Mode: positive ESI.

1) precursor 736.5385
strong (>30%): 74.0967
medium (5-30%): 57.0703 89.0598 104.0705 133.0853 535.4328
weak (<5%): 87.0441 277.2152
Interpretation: Small ions: 104.0705 C4H10NO2+, 89.0598 C4H9O2+, 74.0967 C4H12N+, 57.0703 C4H9+. Formula: undetermined. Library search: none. tR 20.0 min.

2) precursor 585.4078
strong (>30%): 115.0864 [C5H11N2O+]
medium (5-30%): 70.0654 [C4H8N+] 145.0602 [C5H9N2O3+] 199.1321 [C11H19O3+] 210.1481 [C12H20NO2+] 238.1430 [C13H20NO3+] 325.1750 [C16H25N2O5+] 333.2892 [C21H37N2O+] 343.1859 [C16H27N2O6+] 351.2986 [C21H39N2O2+] 352.2837 [C21H38NO3+] 369.3115 [C21H41N2O3+]
weak (<5%): 95.0867 106.0496 [C3H8NO3+] 116.0708 [C5H10NO2+] 135.1165 [C10H15+] 153.1264 159.0764 181.1218 228.1581 [C12H22NO3+] 251.3056 256.1543 310.3228 434.3308 567.4346
Interpretation: Ion formula probably C31H57N2O8+. tR 20.1 min.

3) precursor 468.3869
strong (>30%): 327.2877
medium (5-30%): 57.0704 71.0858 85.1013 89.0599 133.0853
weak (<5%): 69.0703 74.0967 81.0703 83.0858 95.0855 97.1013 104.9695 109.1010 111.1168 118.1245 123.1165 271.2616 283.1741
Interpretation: Ion formula probably C24H54NO7+. Much of the strong signal is not assigned to this ion. tR 20.1 min.

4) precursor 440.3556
strong (>30%): 57.0704 [C4H9+] 71.0859 [C5H11+] 89.0598 [C4H9O2+] 133.0854 [C6H13O3+] 165.0569 395.2806
medium (5-30%): 85.1015 [C6H13+] 93.0006 121.0314 177.1116 [C8H17O4+] 183.0676 227.0939 277.1817 278.1856 283.1570 328.1855 339.2199
weak (<5%): 63.0736 83.0857 87.0440 99.1174 141.1629 184.0725 190.8395 228.0963 271.1193 272.1233 299.2572 321.2098 384.2477
Interpretation: [M+NH4]+ of C22H46O7; a weak lead is CCCCCCCCCCOCCOCCOCCOCCOCCOCCO or something close to it. Likely class: Organooxygen compounds. tR 20.1 min.
Chance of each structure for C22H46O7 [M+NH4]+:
- CCCCCCCCCCOCCOCCOCCOCCOCCOCCO (0.40)
- other (0.60)

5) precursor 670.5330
strong (>30%): 106.0500 [C3H8NO3+] 145.0597 [C5H9N2O3+] 249.2198 [C15H27N3+•] 278.2469 [C18H32NO+] 306.2405 411.2816
medium (5-30%): 58.9819 186.8892 504.8916 612.4128 651.0051
Interpretation: Likely formula C37H68N2O7 ([M+NH4]+, ion C37H72N3O7+). This scan alone may not settle the call. tR 20.1 min.

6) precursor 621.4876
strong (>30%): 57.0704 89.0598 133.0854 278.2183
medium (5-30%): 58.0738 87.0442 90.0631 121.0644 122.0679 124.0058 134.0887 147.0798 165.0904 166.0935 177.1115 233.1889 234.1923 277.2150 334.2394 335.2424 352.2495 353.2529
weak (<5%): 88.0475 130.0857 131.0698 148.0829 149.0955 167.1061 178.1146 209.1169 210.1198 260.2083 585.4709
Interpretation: Small ions: 133.0854 C6H13O3+, 121.0644 C8H9O+, 89.0598 C4H9O2+, 87.0442 C4H7O2+, 57.0704 C4H9+. Formula: undetermined. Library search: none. tR 20.1 min.

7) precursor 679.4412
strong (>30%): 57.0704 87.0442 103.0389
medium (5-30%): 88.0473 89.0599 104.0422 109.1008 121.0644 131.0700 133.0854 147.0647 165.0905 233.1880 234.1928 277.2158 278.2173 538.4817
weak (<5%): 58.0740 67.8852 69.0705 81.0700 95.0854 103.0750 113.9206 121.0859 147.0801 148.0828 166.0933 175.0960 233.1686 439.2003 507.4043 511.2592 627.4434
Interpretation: Likely formula C34H60O12 ([M+NH4]+, ion C34H64NO12+). The selected precursor is its M+1 isotope peak. tR 20.2 min.

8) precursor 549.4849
strong (>30%): 57.0704 [C4H9+] 67.0546 [C5H7+] 69.0702 [C5H9+] 71.0859 [C5H11+] 81.0701 [C6H9+] 83.0857 [C6H11+] 95.0855 [C7H11+] 97.1014 [C7H13+] 109.1009 [C8H13+] 121.1011 [C9H13+] 123.1165 [C9H15+] 135.1162 [C10H15+] 299.2568 [C18H35O3+]
medium (5-30%): 53.0131 79.0546 [C6H7+] 85.1014 [C6H13+] 93.0699 [C7H9+] 97.0644 [C6H9O+] 103.0390 [C4H7O3+] 107.0855 [C8H11+] 111.1166 [C8H15+] 121.0647 [C8H9O+] 125.1314 [C9H17+] 137.1320 [C10H17+] 139.0303 140.1143 149.1319 [C11H17+] 151.1471 [C11H19+] 233.2247 249.2208 [C17H29O+] 250.2235 343.2084 392.1818 393.1910 443.4525 549.4847 [C35H65O4+ (precursor)]
Interpretation: The ion is C35H65O4+. This scan alone may not settle the call. tR 20.2 min.

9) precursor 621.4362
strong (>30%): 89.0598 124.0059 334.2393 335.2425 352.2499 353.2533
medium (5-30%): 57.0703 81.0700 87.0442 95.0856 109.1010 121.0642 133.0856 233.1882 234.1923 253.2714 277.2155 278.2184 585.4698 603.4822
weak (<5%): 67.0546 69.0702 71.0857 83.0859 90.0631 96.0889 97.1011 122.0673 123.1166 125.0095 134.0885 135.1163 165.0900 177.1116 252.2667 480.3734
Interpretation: Likely formula C32H58O10 ([M+NH4]+, ion C32H62NO10+). The selected precursor is its M+1 isotope peak. tR 20.2 min.

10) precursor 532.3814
strong (>30%): 57.0704 [C4H9+ (piece *C(C)(C)C)] 89.0598 121.0644 [C8H9O+] 133.0855 165.0905 [C10H13O2+] 233.1891 [C16H25O+ (piece *CCOc1ccc(C(C)(C)CC(C)(C)C)cc1)] 277.2151 [C18H29O2+ (piece *CCOCCOc1ccc(C(C)(C)CC(C)(C)C)cc1)]
medium (5-30%): 87.0443 [C4H7O2+] 147.0802 [C10H11O+] 177.1119 209.1158 403.2291
weak (<5%): 131.0705 149.0955 191.1057 259.2044 321.2417
Interpretation: Likely CC(C)(C)CC(C)(C)c1ccc(OCCOCCOCCOCCOCCOCCOCCO)cc1 (C28H50O8, [M+NH4]+). tR 20.2 min.
Chance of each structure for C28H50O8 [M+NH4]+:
- CC(C)(C)CC(C)(C)c1ccc(OCCOCCOCCOCCOCCOCCOCCO)cc1 (0.78)
- other (0.22)

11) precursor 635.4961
strong (>30%): 145.0601 [C5H9N2O3+]
medium (5-30%): 393.2730 [C22H37N2O4+] 411.2834 [C22H39N2O5+]
weak (<5%): 69.0701 81.0699 95.0854 109.1009 116.0338 135.1161 184.0722 249.2197 375.2617 494.3843 [C29H52NO5+]
Interpretation: Ion formula probably C37H67N2O6+. tR 21.0 min.
Chance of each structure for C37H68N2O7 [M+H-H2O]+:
- CC(C)CCCCCCCC=CCCC(=O)OC(CCCCCCCCCCCC(C)C)CC(=O)NCC(=O)NC(CO)C(=O)O (0.25)
- CCCCCCCC=CC(CCCCCCC(=O)NCC(=O)NC(CO)C(=O)O)OC(=O)CCCCCCCCCCCCCC (0.07)
- other (0.68)

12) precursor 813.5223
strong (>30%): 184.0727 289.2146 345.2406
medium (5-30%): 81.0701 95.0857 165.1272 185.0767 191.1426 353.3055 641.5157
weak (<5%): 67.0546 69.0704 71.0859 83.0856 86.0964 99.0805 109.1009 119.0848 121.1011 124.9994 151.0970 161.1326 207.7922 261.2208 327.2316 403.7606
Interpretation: Small ions: 165.1272 C11H17O+, 95.0857 C7H11+, 81.0701 C6H9+. Formula: undetermined. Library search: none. tR 21.1 min.

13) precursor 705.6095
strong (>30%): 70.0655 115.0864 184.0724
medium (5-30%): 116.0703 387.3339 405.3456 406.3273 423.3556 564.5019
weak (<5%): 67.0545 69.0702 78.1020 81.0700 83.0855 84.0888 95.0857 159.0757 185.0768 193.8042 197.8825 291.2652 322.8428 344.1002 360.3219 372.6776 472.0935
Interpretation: Small ions: 116.0703 C5H10NO2+, 115.0864 C5H11N2O+, 70.0655 C4H8N+. Formula: undetermined. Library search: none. tR 21.2 min.

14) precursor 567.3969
strong (>30%): 145.0601 [C5H9N2O3+] 325.1741 [C16H25N2O5+]
medium (5-30%): 135.1165 [C10H15+] 187.0710 [C7H11N2O4+] 222.1479 [C13H20NO2+] 268.1533 [C14H22NO4+] 297.1801 [C15H25N2O4+] 307.1640 [C16H23N2O4+] 343.1848 [C16H27N2O6+]
weak (<5%): 69.0704 81.0701 93.0700 95.0858 116.0343 199.1322 210.1481 226.1433 238.1430 [C13H20NO3+] 279.1690 280.1541 281.1847
Interpretation: Ion formula probably C31H55N2O7+. tR 21.2 min.

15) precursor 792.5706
strong (>30%): 104.0706 [C4H10NO2+] 591.5326 [C38H71O4+]
medium (5-30%): 56.0499 [C3H6N+] 69.0702 [C5H9+] 71.0859 [C5H11+] 81.0699 [C6H9+] 83.0856 [C6H11+] 95.0856 [C7H11+] 123.1168 [C9H15+] 130.1585 [C8H20N+] 239.2359 [C16H31O+]
weak (<5%): 55.0550 57.0705 [C4H9+] 68.0539 85.1012 [C6H13+] 90.9458 97.1011 [C7H13+] 109.1008 [C8H13+] 121.1013 135.1164 165.8167 184.0724 [C5H15NO4P+] 221.2285 416.1209 442.1236 485.4674 535.1746 591.4467 621.9957
Interpretation: Ion formula probably C42H83NO10P+. tR 21.3 min.

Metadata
Source: Lutibacter flavus
Mass spectrometer: Q Exactive Plus
Preparation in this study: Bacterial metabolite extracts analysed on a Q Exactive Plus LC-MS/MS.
Material: bacterial metabolite extract
Setting: Wadden Sea isolate
Study: microbeMASST submission MPI Bremen
